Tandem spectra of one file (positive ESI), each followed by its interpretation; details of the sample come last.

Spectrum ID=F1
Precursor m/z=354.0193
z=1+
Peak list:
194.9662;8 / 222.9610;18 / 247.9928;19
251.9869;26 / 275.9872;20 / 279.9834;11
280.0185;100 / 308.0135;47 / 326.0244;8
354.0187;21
Mass differences fit CH2O2 to 308.0135, C2H2O3 to 280.0185. Formula candidates: C15H13ClNO5S+ 0.11; C8H14NNaO11P+ 0.11. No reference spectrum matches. RT = 0.4 min

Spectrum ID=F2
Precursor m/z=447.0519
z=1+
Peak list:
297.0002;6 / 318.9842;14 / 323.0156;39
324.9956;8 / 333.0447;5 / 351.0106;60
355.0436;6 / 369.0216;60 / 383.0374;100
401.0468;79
Mass differences fit CH2O2 to 401.0468. Formula candidates: C15H15N2O14+ 0.55; C16H19N2O9S2+ 0.39. The first would be C15H14N2O14 as [M+H]+. Assuming C15H15N2O14+: fragment formulas: 401.0468 C14H13N2O12+, 383.0374 C14H11N2O11+, 369.0216 C13H9N2O11+, 351.0106 C13H7N2O10+, 333.0447 C12H13O11+, 323.0156 C12H7N2O9+. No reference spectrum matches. RT = 0.4 min

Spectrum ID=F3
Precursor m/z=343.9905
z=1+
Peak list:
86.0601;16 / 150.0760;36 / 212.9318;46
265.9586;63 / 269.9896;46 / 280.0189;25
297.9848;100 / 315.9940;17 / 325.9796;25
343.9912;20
Likely inorganic or metal-containing ion. RT = 0.4 min

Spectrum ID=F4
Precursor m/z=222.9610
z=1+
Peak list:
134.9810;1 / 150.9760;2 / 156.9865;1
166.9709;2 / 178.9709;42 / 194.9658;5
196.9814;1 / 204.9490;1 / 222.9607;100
Likely inorganic or metal-containing ion. RT = 0.5 min

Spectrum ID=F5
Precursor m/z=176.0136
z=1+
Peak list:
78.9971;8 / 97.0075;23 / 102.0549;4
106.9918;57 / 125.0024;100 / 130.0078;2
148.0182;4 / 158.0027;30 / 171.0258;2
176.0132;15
Mass differences fit H2O to 158.0027. Formula candidates: C4H6N3O3S+ 0.21. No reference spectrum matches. RT = 0.5 min

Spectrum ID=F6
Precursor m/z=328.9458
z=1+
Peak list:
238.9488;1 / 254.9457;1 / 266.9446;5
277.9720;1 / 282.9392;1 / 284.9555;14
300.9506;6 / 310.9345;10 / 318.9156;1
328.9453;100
Likely inorganic or metal-containing ion. RT = 0.5 min

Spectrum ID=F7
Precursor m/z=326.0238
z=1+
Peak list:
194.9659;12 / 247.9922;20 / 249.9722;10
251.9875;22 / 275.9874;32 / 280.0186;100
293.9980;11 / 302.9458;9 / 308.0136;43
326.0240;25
Mass differences fit H2O to 308.0136, CH4O to 293.9980, CH2O2 to 280.0186. Formula candidates: C10H17BrNO6+ 0.21. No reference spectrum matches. RT = 0.5 min

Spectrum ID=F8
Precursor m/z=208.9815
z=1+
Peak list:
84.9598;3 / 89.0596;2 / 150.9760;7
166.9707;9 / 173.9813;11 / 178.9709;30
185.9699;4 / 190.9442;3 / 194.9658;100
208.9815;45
Likely inorganic or metal-containing ion. RT = 0.5 min

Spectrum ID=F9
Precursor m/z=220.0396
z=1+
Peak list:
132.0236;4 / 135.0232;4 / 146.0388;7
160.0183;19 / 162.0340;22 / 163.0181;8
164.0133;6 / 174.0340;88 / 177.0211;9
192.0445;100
Mass differences fit CO to 192.0445, CH2O2 to 174.0340, C2H4O2 to 160.0183. Formula candidates: C6H10N3O4S+ 0.22. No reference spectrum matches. RT = 0.5 min

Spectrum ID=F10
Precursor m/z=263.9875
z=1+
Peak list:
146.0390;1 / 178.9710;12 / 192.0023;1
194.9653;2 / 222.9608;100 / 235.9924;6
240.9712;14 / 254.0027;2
Likely inorganic or metal-containing ion. RT = 0.5 min

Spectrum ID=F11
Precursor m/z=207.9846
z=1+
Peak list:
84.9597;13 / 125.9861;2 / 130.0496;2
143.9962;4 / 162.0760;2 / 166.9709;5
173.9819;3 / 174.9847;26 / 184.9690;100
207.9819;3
Likely inorganic or metal-containing ion. RT = 0.5 min

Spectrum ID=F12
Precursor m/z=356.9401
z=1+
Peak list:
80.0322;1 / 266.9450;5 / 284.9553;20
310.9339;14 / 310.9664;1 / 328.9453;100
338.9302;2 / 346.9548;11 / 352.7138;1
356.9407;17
Likely inorganic or metal-containing ion. RT = 0.6 min

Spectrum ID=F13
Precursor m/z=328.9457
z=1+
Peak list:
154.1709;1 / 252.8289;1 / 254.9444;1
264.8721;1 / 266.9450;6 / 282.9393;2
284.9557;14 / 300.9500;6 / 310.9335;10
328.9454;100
Likely inorganic or metal-containing ion. RT = 0.8 min

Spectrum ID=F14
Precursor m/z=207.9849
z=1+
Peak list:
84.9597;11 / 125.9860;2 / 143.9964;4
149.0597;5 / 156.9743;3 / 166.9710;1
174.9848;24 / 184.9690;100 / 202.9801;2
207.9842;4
Likely inorganic or metal-containing ion. RT = 1.0 min

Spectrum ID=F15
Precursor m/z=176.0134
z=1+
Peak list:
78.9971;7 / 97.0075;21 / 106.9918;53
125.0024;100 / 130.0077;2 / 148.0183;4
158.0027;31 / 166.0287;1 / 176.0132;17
Mass differences fit H2O to 158.0027. Formula candidates: C4H6N3O3S+ 0.53. The first would be C4H5N3O3S as [M+H]+. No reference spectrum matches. RT = 1.2 min

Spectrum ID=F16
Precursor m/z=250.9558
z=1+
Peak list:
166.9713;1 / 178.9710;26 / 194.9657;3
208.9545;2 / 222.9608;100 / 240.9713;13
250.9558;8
Likely inorganic or metal-containing ion. RT = 1.5 min

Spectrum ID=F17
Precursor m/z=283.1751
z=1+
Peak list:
87.0442;3 / 89.0597;100 (C4H9O2+ (*CCOCCO)) / 94.0004;3
113.9605;3 / 133.0858;41 (C6H13O3+ (*CCOCCOCCO)) / 177.1118;11 (C8H17O4+ (*CCOCCOCCOCCO))
222.9624;4 / 237.1288;3 / 270.0901;3
283.1746;8 (C12H27O7+ precursor)
[M+H]+ of C12H26O7, probably Hexaethylene glycol, OCCOCCOCCOCCOCCOCCO. RT = 1.9 min.
Structure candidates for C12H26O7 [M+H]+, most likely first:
  0.83 Hexaethylene glycol, OCCOCCOCCOCCOCCOCCO
  0.17 not listed

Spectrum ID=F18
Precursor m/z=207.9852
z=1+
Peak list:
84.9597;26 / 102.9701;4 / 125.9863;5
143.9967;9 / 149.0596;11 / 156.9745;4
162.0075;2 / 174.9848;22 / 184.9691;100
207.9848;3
Likely inorganic or metal-containing ion. RT = 1.9 min

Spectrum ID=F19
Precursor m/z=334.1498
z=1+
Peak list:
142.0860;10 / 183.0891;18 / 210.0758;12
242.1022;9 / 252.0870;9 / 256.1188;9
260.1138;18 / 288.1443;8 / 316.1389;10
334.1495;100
Mass differences fit H2O to 316.1389, CH2O2 to 288.1443. Formula: undetermined. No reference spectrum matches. RT = 2.1 min

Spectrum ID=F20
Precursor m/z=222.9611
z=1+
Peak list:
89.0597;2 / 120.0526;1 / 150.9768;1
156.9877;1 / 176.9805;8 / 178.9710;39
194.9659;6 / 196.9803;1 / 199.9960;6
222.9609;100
Likely inorganic or metal-containing ion. RT = 2.2 min

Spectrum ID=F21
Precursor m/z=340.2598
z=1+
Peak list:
88.0627;2 / 92.0398;2 / 96.0808;20 (C6H10N+)
113.1073;13 (C6H13N2+) / 114.0913;25 (C6H12NO+) / 209.1646;53 (C12H21N2O+)
226.1917;10 (C12H24N3O+) / 227.1743;22 (C12H23N2O2+) / 322.2487;100 (C18H32N3O2+ (loss of H2O))
340.2589;84 (C18H34N3O3+ precursor)
[M+H]+ of C18H33N3O3, probably O=C1CCCCCNC(=O)CCCCCNC(=O)CCCCCN1. RT = 2.3 min.
Structure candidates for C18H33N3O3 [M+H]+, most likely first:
  0.75 O=C1CCCCCNC(=O)CCCCCNC(=O)CCCCCN1
  0.25 not listed

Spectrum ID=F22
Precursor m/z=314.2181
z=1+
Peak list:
87.0443;5 (C4H7O2+) / 89.0597;71 (C4H9O2+) / 91.0542;11 (C7H7+)
101.0597;10 (C5H9O2+) / 103.0753;100 (C5H11O2+ (*CCOCCOC)) / 133.0857;43 (C6H13O3+)
147.1017;24 (C7H15O3+ (*CCOCCOCCOC)) / 177.1122;13 / 272.9438;4
297.1903;44 (C13H29O7+ (loss of NH3))
[M+NH4]+ of C13H28O7, probably hexaethylene glycol monomethyl ether, COCCOCCOCCOCCOCCOCCO. Class: Organooxygen compounds. RT = 2.3 min.
Structure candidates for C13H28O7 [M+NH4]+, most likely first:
  0.80 hexaethylene glycol monomethyl ether, COCCOCCOCCOCCOCCOCCO
  0.20 not listed

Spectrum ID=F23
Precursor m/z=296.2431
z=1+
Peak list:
117.0908;99 (C6H13O2+) / 135.1012;8 (C6H15O3+) / 149.1531;5
175.1325;25 / 221.8730;5 / 251.1851;100 (C12H27O5+ (loss of C2H7N))
[M+NH4]+ of C14H30O5; best candidate, uncertain: CCOCC(C)OCC(C)OCC(C)OCC(C)O. Class: Organooxygen compounds. RT = 2.6 min.
Structure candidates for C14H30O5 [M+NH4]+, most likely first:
  0.62 CCOCC(C)OCC(C)OCC(C)OCC(C)O
  0.06 2-[2-[2-(2-ethoxypropoxy)propoxy]propoxy]propan-1-ol, CCOC(C)COC(C)COC(C)COC(C)CO
  0.32 not listed

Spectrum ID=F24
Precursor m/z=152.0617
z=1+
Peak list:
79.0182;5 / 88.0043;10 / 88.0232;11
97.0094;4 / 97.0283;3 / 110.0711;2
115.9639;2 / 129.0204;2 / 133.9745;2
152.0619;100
Formula: undetermined. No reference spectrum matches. RT = 2.6 min

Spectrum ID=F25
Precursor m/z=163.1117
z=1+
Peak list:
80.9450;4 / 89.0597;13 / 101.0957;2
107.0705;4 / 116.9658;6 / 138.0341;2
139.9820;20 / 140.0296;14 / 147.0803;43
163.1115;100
Ion formula probably C11H15O+. RT = 2.7 min

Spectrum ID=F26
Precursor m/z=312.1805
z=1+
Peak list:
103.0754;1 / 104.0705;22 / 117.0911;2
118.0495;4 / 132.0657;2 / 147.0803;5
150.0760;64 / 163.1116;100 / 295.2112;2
Formula candidates: C16H26NO5+ 0.90. Assuming C16H26NO5+: peaks explained: 163.1116 C11H15O+, 150.0760 C5H12NO4+, 147.0803 C10H11O+, 118.0495 C4H8NO3+, 104.0705 C4H10NO2+. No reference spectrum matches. RT = 2.7 min

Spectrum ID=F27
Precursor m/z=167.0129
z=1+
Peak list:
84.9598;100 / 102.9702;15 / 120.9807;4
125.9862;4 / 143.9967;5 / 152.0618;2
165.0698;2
Likely calcium adduct ion: CaC5H7N2O2+. RT = 2.8 min

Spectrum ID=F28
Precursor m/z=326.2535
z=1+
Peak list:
99.0805;4 (C6H11O+) / 101.0963;2 / 115.0751;8 (C6H11O2+)
117.0909;100 (C6H13O2+) / 131.0700;3 / 175.1326;33 (C9H19O3+)
193.1434;9 (C9H21O4+) / 233.1747;4 (C12H25O4+ (loss of C3H11NO2)) / 251.1845;2
309.2268;48 (C15H33O6+ (loss of NH3))
Tentatively PPG (5), CC(O)COC(C)COC(C)COC(C)COC(C)CO or a related isomer (C15H32O6, [M+NH4]+). RT = 2.9 min.
Structure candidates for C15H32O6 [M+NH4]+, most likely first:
  0.33 PPG (5), CC(O)COC(C)COC(C)COC(C)COC(C)CO
  0.22 OCCCOCCCOCCCOCCCOCCCO
  0.06 CC(O)COCC(C)OCC(C)OCC(C)OCC(C)O (in silico)
  0.04 CC(O)COC(C)COCC(C)OCC(C)OCC(C)O
  0.03 CC(O)COCC(C)OC(C)COCC(C)OC(C)CO
  0.32 not listed

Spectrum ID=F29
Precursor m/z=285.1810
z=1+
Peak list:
90.9765;3 / 91.0542;100 (C7H7+) / 94.0740;2
134.0963;22 (C9H12N+) / 145.8475;2 / 196.1330;84 (C11H18NO2+ (loss of C3H7NO2))
206.9022;2
Ion formula probably C14H25N2O4+. This scan alone may not settle the call. RT = 3.0 min

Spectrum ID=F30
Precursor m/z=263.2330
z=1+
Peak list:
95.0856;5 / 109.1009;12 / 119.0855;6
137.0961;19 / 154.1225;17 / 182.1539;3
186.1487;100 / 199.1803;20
Formula candidates: C13H31N2O3+ 0.53. The first would be C13H30N2O3 as [M+H]+. Assuming C13H31N2O3+: main product ions: 199.1803 C11H23N2O+, 186.1487 C10H20NO2+, 137.0961 C9H13O+, 119.0855 C9H11+, 109.1009 C8H13+, 95.0856 C7H11+. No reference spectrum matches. RT = 3.0 min

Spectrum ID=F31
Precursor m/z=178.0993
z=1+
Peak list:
83.0856;45 (C6H11+ (loss of C2H6ClNO)) / 86.0601;10 (C4H8NO+ (loss of C4H9Cl)) / 91.0541;10
97.1011;66 (C7H13+ (loss of CH4ClNO)) / 100.1120;10 (C6H14N+ (loss of C2H3ClO)) / 107.0855;8
119.0490;39 / 125.0960;31 / 142.1227;8 (C8H16NO+ (loss of HCl))
178.0991;100 (C8H17ClNO+ precursor)
[M+H]+ of C8H16ClNO; best candidate, uncertain: 8-chlorooctanamide, NC(=O)CCCCCCCCl. RT = 3.3 min.
Structure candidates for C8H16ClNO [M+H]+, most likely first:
  0.63 8-chlorooctanamide, NC(=O)CCCCCCCCl
  0.37 not listed

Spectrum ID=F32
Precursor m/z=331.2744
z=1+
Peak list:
113.1073;16 (C6H13N2+) / 203.1430;2 / 219.1743;100 (C15H23O+)
331.2742;26 (C21H35N2O+ precursor)
C21H35N2O+; most likely C21H34N2O as [M+H]+. No structure assigned. RT = 3.4 min

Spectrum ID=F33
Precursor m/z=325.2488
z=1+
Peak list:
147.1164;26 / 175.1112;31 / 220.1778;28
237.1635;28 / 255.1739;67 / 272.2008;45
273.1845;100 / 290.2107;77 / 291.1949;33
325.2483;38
Mass differences fit H2O + NH3 to 290.2107. Formula candidates: C18H33N2O3+ 0.78. The first would be C18H32N2O3 as [M+H]+. Assuming C18H33N2O3+: fragments: 290.2107 C18H28NO2+, 272.2008 C18H26NO+, 175.1112 C12H15O+, 147.1164 C11H15+. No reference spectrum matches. RT = 3.4 min

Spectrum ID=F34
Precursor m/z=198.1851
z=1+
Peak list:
83.0855;24 (C6H11+) / 91.0542;90 (C7H7+) / 97.1011;24 (C7H13+)
100.0756;13 (C5H10NO+ (loss of C7H14)) / 107.0857;11 (C8H11+ (loss of C4H13NO)) / 135.1168;13 (C10H15+ (loss of C2H9NO))
163.1479;35 (C12H19+ (loss of H2O + NH3)) / 174.9848;100 / 181.1585;17 (C12H21O+ (loss of NH3))
198.1847;44 (C12H24NO+ precursor)
Composition C12H24NO+; not identified further. RT = 3.6 min

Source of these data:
Acquired on: Q Exactive
This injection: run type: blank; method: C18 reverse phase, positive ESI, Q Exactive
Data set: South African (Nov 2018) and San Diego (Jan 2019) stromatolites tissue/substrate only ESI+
